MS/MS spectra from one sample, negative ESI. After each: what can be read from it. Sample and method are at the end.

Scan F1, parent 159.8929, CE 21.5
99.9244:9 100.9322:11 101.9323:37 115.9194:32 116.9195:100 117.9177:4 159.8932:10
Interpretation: Reads as inorganic or metal-containing ion. Estimated probability 0.80. The spectrum may be mixed. Retention time: 21.2 min.

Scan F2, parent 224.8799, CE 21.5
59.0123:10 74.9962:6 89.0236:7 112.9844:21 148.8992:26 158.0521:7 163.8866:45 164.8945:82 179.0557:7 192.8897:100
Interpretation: Reads as inorganic or metal-containing ion. Estimated probability 0.80. Retention time: 21.2 min.

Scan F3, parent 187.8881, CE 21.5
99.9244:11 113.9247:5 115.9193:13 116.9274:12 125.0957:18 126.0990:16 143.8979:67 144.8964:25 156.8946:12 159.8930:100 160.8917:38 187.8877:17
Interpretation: Reads as inorganic or metal-containing ion. Estimated probability 0.80. Retention time: 21.1 min.

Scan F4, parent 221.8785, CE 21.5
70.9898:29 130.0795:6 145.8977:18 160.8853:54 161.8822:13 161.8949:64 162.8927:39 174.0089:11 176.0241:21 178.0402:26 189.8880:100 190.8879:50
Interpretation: Reads as inorganic or metal-containing ion. Estimated probability 0.80. Retention time: 21.1 min.

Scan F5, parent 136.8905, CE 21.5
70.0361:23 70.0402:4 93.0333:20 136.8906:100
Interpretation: Reads as inorganic or metal-containing ion. This scan alone may not settle the call. Estimated probability 0.78. The spectrum may be mixed. Retention time: 21.1 min.

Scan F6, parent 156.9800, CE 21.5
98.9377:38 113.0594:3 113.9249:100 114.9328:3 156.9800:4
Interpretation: Reads as inorganic or metal-containing ion. Estimated probability 0.80. Retention time: 21.2 min.

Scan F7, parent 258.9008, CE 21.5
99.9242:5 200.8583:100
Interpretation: Reads as inorganic or metal-containing ion. This scan alone may not settle the call. Estimated probability 0.78. Retention time: 21.1 min.

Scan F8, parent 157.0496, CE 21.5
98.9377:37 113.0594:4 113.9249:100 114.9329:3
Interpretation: Reads as inorganic or metal-containing ion. Estimated probability 0.80. The spectrum may be mixed. Retention time: 21.2 min.

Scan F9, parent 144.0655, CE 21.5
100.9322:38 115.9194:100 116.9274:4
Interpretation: Reads as inorganic or metal-containing ion. Estimated probability 0.80. Retention time: 21.1 min.

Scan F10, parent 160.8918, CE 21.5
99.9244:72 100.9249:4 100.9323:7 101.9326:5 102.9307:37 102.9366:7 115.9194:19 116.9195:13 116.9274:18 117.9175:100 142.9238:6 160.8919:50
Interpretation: Reads as inorganic or metal-containing ion. Estimated probability 0.80. The spectrum may be mixed. Retention time: 21.1 min.

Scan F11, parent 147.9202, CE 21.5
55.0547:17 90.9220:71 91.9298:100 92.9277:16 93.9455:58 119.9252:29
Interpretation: Reads as inorganic or metal-containing ion. Estimated probability 0.80. Retention time: 21.1 min.

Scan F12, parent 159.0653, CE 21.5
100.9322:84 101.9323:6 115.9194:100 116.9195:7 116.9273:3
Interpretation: Reads as inorganic or metal-containing ion. Estimated probability 0.80. The spectrum may be mixed. Retention time: 21.2 min.

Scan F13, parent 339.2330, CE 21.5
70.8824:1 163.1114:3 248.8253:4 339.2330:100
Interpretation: Best ion formula, uncertain: C23H31O2-. Retention time: 21.2 min.

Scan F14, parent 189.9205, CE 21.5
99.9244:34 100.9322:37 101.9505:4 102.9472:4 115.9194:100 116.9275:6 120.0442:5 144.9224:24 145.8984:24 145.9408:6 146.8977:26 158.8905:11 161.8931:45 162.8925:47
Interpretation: Reads as inorganic or metal-containing ion. Estimated probability 0.80. Retention time: 21.1 min.

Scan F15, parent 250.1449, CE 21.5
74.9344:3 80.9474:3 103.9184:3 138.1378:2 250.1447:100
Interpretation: Reads as inorganic or metal-containing ion. This scan alone may not settle the call. Estimated probability 0.78. Retention time: 21.1 min.

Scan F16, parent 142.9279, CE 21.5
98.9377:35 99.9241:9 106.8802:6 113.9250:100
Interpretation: Reads as inorganic or metal-containing ion. Estimated probability 0.80. Retention time: 21.2 min.

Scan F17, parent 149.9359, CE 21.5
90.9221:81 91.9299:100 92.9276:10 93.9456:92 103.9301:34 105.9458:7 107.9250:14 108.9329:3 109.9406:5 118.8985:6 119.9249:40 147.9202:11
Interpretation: Reads as inorganic or metal-containing ion. Estimated probability 0.80. Retention time: 21.1 min.

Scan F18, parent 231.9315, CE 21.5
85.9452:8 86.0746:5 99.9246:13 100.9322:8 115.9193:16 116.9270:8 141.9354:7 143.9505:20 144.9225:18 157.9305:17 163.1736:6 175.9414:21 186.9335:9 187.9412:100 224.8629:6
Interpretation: Reads as inorganic or metal-containing ion. Estimated probability 0.80. Retention time: 21.1 min.

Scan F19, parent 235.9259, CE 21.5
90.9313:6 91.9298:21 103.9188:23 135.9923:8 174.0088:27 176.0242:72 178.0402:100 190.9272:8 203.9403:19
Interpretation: Reads as inorganic or metal-containing ion. Estimated probability 0.80. The spectrum may be mixed. Retention time: 21.1 min.

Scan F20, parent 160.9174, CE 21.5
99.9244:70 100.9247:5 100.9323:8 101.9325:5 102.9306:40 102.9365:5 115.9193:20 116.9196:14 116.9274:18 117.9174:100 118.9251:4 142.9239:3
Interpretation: Reads as inorganic or metal-containing ion. Estimated probability 0.80. The spectrum may be mixed. Retention time: 21.1 min.

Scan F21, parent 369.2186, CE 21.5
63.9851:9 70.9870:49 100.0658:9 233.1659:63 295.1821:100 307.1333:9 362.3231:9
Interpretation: Best ion formula, uncertain: C22H29N2O3-. This scan alone may not settle the call. Estimated probability 0.69. Retention time: 21.1 min.
Peaks: 295.1821 C19H23N2O- loss of C3H6O2; 233.1659 C14H21N2O- loss of C8H8O2

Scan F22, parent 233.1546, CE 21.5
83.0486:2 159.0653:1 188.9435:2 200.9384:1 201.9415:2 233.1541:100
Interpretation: Reads as inorganic or metal-containing ion. This scan alone may not settle the call. Estimated probability 0.78. Retention time: 21.1 min.

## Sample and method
Source: Solanum lycopersicum
Acquired on: Thermo Q Exactive Plus Orbitrap
Material: roots
Extract: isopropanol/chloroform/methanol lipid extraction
Strain: Moneymaker
Treatment: hypoxia (48 h waterlogging)
Method: C30 reversed phase, negative mode
This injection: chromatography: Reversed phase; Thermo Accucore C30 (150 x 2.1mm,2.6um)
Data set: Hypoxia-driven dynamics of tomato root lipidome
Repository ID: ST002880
